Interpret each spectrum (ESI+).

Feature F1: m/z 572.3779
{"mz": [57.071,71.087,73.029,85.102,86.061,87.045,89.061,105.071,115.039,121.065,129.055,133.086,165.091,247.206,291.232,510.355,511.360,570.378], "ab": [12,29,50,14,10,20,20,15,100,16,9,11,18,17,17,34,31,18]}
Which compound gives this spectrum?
Likely formula C30H50O9 ([M+NH4]+, ion C30H54NO9+). Estimated probability 0.88. tR 16.3 min.
Peaks: 510.355: C29H50O7+•; 291.232: C19H31O2+; 247.206: C17H27O+; 165.091: C10H13O2+; 133.086: C6H13O3+; 129.055: C6H9O3+; 121.065: C8H9O+; 115.039: C5H7O3+; 105.071: C8H9+; 89.061: C4H9O2+; 87.045: C4H7O2+; 85.102: C6H13+; 73.029: C3H5O2+; 71.087: C5H11+; 57.071: C4H9+

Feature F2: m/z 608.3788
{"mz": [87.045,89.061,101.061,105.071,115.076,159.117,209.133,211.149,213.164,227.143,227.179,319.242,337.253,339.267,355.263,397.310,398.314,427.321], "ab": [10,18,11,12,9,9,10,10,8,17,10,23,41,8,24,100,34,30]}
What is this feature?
Low-mass fragments fit 159.117 C12H15+, 115.076 C6H11O2+, 105.071 C8H9+, 101.061 C5H9O2+, 89.061 C4H9O2+, 87.045 C4H7O2+. Possible markers: 89.061 (polyethylene glycol unit). tR 16.3 min.

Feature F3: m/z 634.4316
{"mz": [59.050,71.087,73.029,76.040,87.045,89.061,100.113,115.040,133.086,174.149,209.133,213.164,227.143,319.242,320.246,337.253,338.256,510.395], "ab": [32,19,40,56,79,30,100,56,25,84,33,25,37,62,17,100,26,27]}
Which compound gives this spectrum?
Ion formula probably C36H60NO8+. Estimated probability 0.77. tR 16.3 min.
Peaks: 510.395: C33H52NO3+; 337.253: C24H33O+; 319.242: C24H31+; 227.143: C16H19O+; 213.164: C16H21+; 209.133: C16H17+; 174.149: C9H20NO2+; 115.040: C5H7O3+; 100.113: C6H14N+; 87.045: C4H7O2+; 76.040: C2H6NO2+; 73.029: C3H5O2+; 71.087: C5H11+; 59.050: C3H7O+

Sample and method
Sample origin: Fusarium fujikuroi
Instrument: Q Exactive
Medium: high-nitrogen ICI medium (60 mM NH4NO3)
Material: culture extract
Treatment: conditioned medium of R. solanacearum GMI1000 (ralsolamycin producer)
Data set: Fusarium
Accession: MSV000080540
